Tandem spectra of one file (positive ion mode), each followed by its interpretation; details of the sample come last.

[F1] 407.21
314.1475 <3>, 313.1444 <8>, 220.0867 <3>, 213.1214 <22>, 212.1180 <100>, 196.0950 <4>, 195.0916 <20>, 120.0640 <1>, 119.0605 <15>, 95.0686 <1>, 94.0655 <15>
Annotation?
By mass alone: 119.0605 C7H7N2+, 94.0655 C6H8N+. Formula: undetermined. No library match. RT = 4.1 min

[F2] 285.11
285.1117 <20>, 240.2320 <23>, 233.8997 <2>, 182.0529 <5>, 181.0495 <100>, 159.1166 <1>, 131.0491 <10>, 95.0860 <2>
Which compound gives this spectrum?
Formula: undetermined. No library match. RT = 4.3 min

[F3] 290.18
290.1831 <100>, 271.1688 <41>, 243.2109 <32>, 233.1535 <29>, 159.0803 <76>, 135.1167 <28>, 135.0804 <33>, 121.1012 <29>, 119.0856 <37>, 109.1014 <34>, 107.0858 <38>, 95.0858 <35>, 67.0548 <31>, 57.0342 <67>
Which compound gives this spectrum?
By mass alone: 109.1014 C8H13+, 95.0858 C7H11+, 67.0548 C5H7+, 57.0342 C3H5O+. Formula: undetermined. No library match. RT = 4.3 min

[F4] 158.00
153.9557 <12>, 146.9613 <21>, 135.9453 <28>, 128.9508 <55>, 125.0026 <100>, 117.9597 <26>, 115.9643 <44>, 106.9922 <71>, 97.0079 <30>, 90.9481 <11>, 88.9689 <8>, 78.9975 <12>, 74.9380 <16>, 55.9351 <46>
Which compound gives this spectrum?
Likely inorganic or metal-containing ion. (p = 0.80). RT = 4.3 min

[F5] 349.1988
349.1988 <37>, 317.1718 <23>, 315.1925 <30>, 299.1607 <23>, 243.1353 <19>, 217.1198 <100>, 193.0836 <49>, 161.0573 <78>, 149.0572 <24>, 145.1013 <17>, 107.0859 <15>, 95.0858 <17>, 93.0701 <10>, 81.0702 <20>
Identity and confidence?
By mass alone: 107.0859 C8H11+, 95.0858 C7H11+, 93.0701 C7H9+, 81.0702 C6H9+. Formula: undetermined. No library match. RT = 4.3 min

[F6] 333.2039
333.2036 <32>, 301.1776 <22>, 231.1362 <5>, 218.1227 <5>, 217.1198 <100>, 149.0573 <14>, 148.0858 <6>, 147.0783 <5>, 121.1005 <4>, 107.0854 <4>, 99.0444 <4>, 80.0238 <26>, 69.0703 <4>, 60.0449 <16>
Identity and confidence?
By mass alone: 80.0238 C3H2N3+, 60.0449 C2H6NO+. Formula: undetermined. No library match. RT = 4.1 min

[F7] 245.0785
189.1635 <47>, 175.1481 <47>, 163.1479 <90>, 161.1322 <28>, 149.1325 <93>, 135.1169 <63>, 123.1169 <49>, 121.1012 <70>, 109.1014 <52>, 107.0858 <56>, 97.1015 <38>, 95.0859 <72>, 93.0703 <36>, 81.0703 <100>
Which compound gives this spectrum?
By mass alone: 109.1014 C8H13+, 107.0858 C8H11+, 95.0859 C7H11+, 93.0703 C7H9+, 81.0703 C6H9+. Formula: undetermined. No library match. RT = 4.2 min

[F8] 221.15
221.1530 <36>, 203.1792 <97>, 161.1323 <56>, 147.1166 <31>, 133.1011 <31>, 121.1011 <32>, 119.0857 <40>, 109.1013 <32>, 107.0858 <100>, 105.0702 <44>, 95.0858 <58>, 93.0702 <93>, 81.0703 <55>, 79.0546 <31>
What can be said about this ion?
By mass alone: 109.1013 C8H13+, 95.0858 C7H11+, 81.0703 C6H9+. Formula: undetermined. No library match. RT = 4.2 min

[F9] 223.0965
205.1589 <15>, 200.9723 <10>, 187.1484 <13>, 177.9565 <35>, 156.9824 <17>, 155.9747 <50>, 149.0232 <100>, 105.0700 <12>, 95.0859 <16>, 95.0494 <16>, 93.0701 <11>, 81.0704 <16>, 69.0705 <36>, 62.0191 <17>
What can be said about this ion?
By mass alone: 105.0700 C8H9+, 95.0859 C7H11+, 95.0494 C6H7O+, 93.0701 C7H9+, 81.0704 C6H9+, 69.0705 C5H9+. Formula: undetermined. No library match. RT = 4.2 min

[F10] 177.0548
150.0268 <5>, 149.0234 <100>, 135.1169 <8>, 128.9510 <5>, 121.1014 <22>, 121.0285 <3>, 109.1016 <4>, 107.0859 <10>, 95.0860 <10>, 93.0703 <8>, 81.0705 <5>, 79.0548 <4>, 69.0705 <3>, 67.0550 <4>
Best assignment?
By mass alone: 81.0705 C6H9+. Formula: undetermined. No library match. RT = 4.3 min

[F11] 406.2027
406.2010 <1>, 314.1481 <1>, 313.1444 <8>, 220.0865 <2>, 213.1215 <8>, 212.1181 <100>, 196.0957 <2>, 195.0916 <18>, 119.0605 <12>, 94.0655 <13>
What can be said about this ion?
By mass alone: 119.0605 C7H7N2+, 94.0655 C6H8N+. Formula: undetermined. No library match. RT = 4.2 min

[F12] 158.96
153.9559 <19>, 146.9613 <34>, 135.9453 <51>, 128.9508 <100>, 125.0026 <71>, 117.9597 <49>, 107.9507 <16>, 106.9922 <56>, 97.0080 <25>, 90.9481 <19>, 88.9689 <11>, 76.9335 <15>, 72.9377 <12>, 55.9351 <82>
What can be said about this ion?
Likely inorganic or metal-containing ion. (p = 0.80). RT = 4.3 min

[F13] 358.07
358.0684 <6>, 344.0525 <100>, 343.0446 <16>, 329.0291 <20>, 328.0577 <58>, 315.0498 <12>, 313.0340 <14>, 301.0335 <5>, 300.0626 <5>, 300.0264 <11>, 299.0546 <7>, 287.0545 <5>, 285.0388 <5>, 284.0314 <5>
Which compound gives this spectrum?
Probably not a sample metabolite as such: iron adduct ion, FeC14H22O7+. (p = 0.90). RT = 4.3 min

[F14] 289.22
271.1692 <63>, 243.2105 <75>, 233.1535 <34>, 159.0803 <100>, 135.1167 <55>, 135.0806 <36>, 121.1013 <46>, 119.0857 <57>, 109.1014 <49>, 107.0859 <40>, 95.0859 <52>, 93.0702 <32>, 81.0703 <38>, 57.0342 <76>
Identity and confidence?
By mass alone: 81.0703 C6H9+, 57.0342 C3H5O+. Formula: undetermined. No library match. RT = 4.3 min

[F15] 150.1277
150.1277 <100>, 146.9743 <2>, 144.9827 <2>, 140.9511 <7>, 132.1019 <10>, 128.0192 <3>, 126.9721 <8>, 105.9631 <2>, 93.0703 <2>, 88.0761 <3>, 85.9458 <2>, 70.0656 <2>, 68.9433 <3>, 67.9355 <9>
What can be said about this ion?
By mass alone: 93.0703 C7H9+, 70.0656 C4H8N+. Commonly read as 70.0656 (proline immonium), though other structures fit. Formula: undetermined. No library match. RT = 4.2 min

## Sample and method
Sample origin: Euphorbiaceae
MS platform: Q-Exactive Plus
Study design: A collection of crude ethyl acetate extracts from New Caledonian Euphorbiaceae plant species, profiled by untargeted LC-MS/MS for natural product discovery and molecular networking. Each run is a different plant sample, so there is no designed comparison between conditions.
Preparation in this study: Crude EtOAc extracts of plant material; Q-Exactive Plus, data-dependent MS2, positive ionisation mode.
Method: Q-Exactive Plus, ddMS2, positive mode
Extract: ethyl acetate
Material: plant crude extract
Setting: New Caledonia
Title: New Caledonian Euphorbiaceae part1
Keywords: euphorbiaceae, new-caledonia
MassIVE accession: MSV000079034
